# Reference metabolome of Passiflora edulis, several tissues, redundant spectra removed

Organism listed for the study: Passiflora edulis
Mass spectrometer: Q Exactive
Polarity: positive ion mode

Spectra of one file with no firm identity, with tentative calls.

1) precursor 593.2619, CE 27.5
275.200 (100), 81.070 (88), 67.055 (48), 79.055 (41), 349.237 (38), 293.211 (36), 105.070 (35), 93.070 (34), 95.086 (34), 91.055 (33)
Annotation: Low-mass fragments fit 105.070 C8H9+, 95.086 C7H11+, 93.070 C7H9+, 91.055 C7H7+, 81.070 C6H9+, 79.055 C6H7+. Commonly read as 91.055 (benzyl or tropylium), though other structures fit. No formula scored well. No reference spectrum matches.

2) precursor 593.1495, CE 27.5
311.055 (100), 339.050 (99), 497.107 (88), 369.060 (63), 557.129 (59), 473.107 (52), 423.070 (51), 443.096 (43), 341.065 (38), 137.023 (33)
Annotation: C27H29O15+; most likely C27H28O15 as [M+H]+. No structure assigned.

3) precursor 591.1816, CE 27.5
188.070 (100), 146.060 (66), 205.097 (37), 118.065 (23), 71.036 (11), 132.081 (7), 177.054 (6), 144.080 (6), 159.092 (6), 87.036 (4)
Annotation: Low-mass fragments fit 159.092 C10H11N2+, 132.081 C9H10N+, 118.065 C8H8N+. No formula scored well. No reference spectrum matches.

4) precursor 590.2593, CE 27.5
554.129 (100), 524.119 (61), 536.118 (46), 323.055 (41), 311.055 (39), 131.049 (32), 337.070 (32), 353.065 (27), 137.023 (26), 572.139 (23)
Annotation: Low-mass fragments fit 137.023 C7H5O3+. No formula scored well. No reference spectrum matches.

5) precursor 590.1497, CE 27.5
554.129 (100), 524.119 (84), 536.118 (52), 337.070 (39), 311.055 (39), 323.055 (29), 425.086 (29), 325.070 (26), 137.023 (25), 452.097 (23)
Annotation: C27H28NO14+; most likely C27H27NO14 as [M+H]+. No structure assigned.
Peaks: 137.023: C7H5O3+ | 311.055: C17H11O6+ | 337.070: C19H13O6+ | 452.097: C23H18NO9+ (loss of C4H10O5) | 524.119: C26H22NO11+ (loss of CH6O3) | 536.118: C27H22NO11+ (loss of 3 H2O) | 554.129: C27H24NO12+ (loss of 2 H2O)

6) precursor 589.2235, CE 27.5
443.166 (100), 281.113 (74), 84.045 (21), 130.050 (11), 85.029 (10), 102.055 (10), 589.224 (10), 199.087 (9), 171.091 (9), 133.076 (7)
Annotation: Precursor loses C6H10O4 to 443.166. Candidate ion formulas, none certain: C25H37N2O14+ 0.54. Under C25H37N2O14+: fragment formulas: 443.166 C19H27N2O10+, 281.113 C13H17N2O5+, 199.087 C12H11N2O+, 171.091 C11H11N2+, 133.076 C8H9N2+, 130.050 C5H8NO3+, 102.055 C4H8NO2+, 85.029 C4H5O2+, 84.045 C4H6NO+. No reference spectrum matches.

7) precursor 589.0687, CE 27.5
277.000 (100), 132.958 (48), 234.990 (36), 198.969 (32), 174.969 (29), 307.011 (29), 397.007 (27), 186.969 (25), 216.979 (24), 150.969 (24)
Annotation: Candidate ion formulas, none certain: C17H28NaO17P2+ 0.14. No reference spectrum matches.

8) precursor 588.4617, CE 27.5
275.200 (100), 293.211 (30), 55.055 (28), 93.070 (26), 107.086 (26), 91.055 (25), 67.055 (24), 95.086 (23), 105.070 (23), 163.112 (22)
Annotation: Ion formula probably C36H62NO5+.
Peaks: 55.055: C4H7+ | 67.055: C5H7+ | 91.055: C7H7+ | 93.070: C7H9+ | 95.086: C7H11+ | 105.070: C8H9+ | 107.086: C8H11+ | 163.112: C11H15O+ | 275.200: C18H27O2+ | 293.211: C18H29O3+

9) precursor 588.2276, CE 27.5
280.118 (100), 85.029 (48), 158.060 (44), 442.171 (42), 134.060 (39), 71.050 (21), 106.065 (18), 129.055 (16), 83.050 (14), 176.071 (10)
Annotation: Ion formula probably C26H38NO14+.
Peaks: 71.050: C4H7O+ | 83.050: C5H7O+ | 85.029: C4H5O2+ | 129.055: C6H9O3+ | 158.060: C10H8NO+ | 176.071: C10H10NO2+ | 280.118: C14H18NO5+ | 442.171: C20H28NO10+ (loss of C6H10O4)

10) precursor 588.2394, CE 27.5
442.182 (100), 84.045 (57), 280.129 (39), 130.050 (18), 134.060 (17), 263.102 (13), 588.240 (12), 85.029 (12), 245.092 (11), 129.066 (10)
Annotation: Precursor loses C6H10O4 to 442.182. Low-mass fragments fit 134.060 C8H8NO+, 130.050 C5H8NO3+, 129.066 C5H9N2O2+, 85.029 C4H5O2+, 84.045 C4H6NO+. Commonly read as 84.045 (glutamate or glutamine fragment), though other structures fit. Candidate ion formulas, none certain: C25H38N3O13+ 0.14. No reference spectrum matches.

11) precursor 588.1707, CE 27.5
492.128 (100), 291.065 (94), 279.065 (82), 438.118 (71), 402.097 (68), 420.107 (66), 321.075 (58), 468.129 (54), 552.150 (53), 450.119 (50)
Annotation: C28H30NO13+; most likely C28H29NO13 as [M+H]+. No structure assigned.
Peaks: 279.065: C17H11O4+ | 291.065: C18H11O4+ | 321.075: C19H13O5+ | 420.107: C23H18NO7+ (loss of C5H12O6) | 438.118: C23H20NO8+ (loss of C5H10O5) | 450.119: C24H20NO8+ (loss of C4H10O5) | 468.129: C24H22NO9+ (loss of C4H8O4) | 492.128: C23H24O12+• | 552.150: C28H26NO11+ (loss of 2 H2O)

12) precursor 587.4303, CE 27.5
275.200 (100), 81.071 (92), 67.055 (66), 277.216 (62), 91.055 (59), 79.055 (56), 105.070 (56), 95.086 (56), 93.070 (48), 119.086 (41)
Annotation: Ion formula probably C36H59O6+.
Peaks: 67.055: C5H7+ | 79.055: C6H7+ | 81.071: C6H9+ | 91.055: C7H7+ | 93.070: C7H9+ | 95.086: C7H11+ | 105.070: C8H9+ | 119.086: C9H11+ | 275.200: C18H27O2+ | 277.216: C18H29O2+

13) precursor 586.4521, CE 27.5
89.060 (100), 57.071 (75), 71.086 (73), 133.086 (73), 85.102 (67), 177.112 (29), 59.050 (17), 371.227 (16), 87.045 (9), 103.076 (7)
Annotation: Tentatively CCCCCCCCCCCOCCOCCOCCOCCOCCOCCOCCOCCOCCO or a related isomer (C29H60O10, [M+NH4]+).
Peaks: 57.071: C4H9+ | 59.050: C3H7O+ | 71.086: C5H11+ | 85.102: C6H13+ | 87.045: C4H7O2+ | 89.060: C4H9O2+ | 103.076: C5H11O2+ | 133.086: C6H13O3+ | 177.112: C8H17O4+ | 371.227: C16H35O9+
Candidates for C29H60O10 [M+NH4]+, with the chance of each: CCCCCCCCCCCOCCOCCOCCOCCOCCOCCOCCOCCOCCO (60%) | none of these (40%)

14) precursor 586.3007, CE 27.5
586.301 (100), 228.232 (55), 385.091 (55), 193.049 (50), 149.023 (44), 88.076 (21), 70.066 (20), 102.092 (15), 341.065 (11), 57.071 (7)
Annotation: Low-mass fragments fit 149.023 C8H5O3+, 102.092 C5H12NO+, 88.076 C4H10NO+. Commonly read as 149.023 (phthalate), though other structures fit. No formula scored well. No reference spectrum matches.

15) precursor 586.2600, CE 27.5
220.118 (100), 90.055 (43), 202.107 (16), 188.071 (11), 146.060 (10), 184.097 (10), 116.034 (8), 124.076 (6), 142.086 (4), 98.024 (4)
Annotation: Low-mass fragments fit 146.060 C9H8NO+, 124.076 C7H10NO+, 90.055 C3H8NO2+. No formula scored well. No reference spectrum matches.
